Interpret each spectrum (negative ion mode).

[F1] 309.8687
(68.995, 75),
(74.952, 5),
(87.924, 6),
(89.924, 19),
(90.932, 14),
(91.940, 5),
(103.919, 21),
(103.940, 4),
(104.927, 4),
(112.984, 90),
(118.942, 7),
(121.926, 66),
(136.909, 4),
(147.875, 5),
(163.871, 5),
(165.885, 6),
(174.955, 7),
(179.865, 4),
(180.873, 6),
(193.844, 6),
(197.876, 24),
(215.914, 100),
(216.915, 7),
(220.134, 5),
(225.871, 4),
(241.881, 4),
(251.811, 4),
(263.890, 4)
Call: Reads as inorganic or metal-containing ion. (p = 0.80) The spectrum may be mixed. Retention time: 1.8 min. Energy setting: 40.

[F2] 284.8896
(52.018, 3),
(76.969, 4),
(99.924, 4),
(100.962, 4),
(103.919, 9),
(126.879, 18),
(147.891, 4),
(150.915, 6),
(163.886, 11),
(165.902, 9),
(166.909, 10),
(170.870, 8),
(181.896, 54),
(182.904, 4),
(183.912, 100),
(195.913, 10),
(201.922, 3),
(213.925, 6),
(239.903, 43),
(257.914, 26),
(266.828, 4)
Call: Reads as inorganic or metal-containing ion. (p = 0.65). Retention time: 1.7 min. Energy setting: 40.

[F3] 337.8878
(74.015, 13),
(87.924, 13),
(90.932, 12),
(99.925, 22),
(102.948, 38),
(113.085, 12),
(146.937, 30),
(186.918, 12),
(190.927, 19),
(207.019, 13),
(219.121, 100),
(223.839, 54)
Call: Reads as inorganic or metal-containing ion. (p = 0.65) The spectrum may be mixed. Retention time: 1.7 min. Energy setting: 40.

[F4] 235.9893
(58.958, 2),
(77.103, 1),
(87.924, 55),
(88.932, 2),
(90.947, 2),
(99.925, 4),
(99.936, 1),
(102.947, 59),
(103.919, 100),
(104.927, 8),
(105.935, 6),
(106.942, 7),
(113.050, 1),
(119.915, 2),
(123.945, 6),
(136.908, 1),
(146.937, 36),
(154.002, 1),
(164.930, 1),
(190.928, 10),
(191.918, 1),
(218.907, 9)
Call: Reads as inorganic or metal-containing ion. (p = 0.80) The spectrum may be mixed. Retention time: 2.1 min. Energy setting: 40.

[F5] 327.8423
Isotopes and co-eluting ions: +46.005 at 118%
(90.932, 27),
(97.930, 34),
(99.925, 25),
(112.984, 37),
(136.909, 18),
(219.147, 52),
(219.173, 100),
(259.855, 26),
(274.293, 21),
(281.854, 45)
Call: Reads as inorganic or metal-containing ion. (p = 0.65). Retention time: 1.8 min. Energy setting: 40.

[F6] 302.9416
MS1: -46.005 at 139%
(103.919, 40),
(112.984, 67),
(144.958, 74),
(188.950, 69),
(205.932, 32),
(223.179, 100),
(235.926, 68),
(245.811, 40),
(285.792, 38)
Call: Reads as inorganic or metal-containing ion. (p = 0.65). Retention time: 2.0 min. Energy setting: 40.

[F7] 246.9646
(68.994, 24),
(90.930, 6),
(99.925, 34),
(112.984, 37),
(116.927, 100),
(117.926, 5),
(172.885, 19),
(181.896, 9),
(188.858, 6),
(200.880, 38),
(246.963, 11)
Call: Reads as inorganic or metal-containing ion. (p = 0.80) The spectrum may be mixed. Retention time: 1.8 min. Energy setting: 40.

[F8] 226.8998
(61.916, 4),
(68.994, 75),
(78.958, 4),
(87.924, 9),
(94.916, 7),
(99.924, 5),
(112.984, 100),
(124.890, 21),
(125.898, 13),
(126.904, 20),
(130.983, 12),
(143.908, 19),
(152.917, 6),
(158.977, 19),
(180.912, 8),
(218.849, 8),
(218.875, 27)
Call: Reads as inorganic or metal-containing ion. (p = 0.80) The spectrum may be mixed. Retention time: 1.9 min. Energy setting: 40.

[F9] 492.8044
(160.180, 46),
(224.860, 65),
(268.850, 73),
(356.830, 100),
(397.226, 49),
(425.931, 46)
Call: Reads as inorganic or metal-containing ion. (p = 0.65) The spectrum may be mixed. Retention time: 1.9 min. Energy setting: 40.

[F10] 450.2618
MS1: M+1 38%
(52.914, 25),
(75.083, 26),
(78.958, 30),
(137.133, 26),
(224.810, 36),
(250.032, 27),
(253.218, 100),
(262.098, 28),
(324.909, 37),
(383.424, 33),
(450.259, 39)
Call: Assigned ions: 137.133 C10H17-, 78.958 O3P-. Best ion formula, uncertain: C21H41NO7P-. Retention time: 1.8 min. Energy setting: 40.

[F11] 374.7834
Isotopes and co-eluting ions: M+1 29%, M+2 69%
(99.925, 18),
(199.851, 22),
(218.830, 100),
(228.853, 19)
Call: Reads as inorganic or metal-containing ion. (p = 0.65). Retention time: 1.9 min. Energy setting: 40.

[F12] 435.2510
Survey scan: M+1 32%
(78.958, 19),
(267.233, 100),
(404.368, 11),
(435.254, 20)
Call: Likely the lipid LPA 18:1 (C21H41O7P, [M-H]-). This scan alone may not settle the call. (p = 0.88). Retention time: 1.8 min. Energy setting: 40.

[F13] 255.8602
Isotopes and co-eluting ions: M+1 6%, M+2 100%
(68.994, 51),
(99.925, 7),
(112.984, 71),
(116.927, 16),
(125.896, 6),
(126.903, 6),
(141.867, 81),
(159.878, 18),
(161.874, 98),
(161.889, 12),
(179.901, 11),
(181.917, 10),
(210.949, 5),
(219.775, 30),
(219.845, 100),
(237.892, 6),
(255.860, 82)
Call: Reads as inorganic or metal-containing ion. (p = 0.80). Retention time: 1.8 min. Energy setting: 40.

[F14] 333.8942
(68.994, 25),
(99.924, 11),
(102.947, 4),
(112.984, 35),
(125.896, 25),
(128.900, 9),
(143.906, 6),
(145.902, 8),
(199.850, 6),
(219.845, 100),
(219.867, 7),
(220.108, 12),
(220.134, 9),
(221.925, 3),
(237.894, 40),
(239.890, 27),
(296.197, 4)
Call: Reads as inorganic or metal-containing ion. (p = 0.65) The spectrum may be mixed. Retention time: 1.8 min. Energy setting: 40.

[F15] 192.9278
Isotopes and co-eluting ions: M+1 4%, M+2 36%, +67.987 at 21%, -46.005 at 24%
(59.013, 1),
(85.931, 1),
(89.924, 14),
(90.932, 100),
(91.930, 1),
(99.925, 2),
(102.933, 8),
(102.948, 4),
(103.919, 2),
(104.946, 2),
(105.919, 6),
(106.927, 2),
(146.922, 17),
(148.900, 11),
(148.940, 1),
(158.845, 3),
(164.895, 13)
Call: Reads as inorganic or metal-containing ion. (p = 0.80). Retention time: 1.9 min. Energy setting: 40.

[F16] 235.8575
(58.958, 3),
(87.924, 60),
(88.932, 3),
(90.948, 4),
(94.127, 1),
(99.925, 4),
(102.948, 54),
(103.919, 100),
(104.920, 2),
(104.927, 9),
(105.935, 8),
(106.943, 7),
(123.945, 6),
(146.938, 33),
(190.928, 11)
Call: Reads as inorganic or metal-containing ion. (p = 0.80) The spectrum may be mixed. Retention time: 1.9 min. Energy setting: 40.

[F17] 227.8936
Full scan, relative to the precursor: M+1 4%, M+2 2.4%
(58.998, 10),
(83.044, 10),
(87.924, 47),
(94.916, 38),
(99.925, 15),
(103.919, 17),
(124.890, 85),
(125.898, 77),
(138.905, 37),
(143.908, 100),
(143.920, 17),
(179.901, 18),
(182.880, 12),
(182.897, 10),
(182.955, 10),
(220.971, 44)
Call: Reads as inorganic or metal-containing ion. (p = 0.80). Retention time: 2.1 min. Energy setting: 40.

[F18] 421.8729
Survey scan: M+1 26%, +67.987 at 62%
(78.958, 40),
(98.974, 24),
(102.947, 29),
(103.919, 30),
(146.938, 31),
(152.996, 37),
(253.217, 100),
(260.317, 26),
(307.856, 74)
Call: Reads as inorganic or metal-containing ion. (p = 0.65). Retention time: 1.6 min. Energy setting: 40.

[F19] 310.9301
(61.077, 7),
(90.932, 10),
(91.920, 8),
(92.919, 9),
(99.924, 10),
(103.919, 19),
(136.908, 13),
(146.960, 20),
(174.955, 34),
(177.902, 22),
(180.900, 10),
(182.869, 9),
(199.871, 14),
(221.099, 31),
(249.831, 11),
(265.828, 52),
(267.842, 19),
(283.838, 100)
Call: Reads as inorganic or metal-containing ion. (p = 0.80) The spectrum may be mixed. Retention time: 1.7 min. Energy setting: 40.

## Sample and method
Organism: Edwardsiella tarda
MS platform: Agilent 6470A
Run details: treatment: control (no arginine); strain: ATCC 15947; time: 5 h; medium: M9 minimal medium; material: Bacterial cells; sample source: Wild-type
Project: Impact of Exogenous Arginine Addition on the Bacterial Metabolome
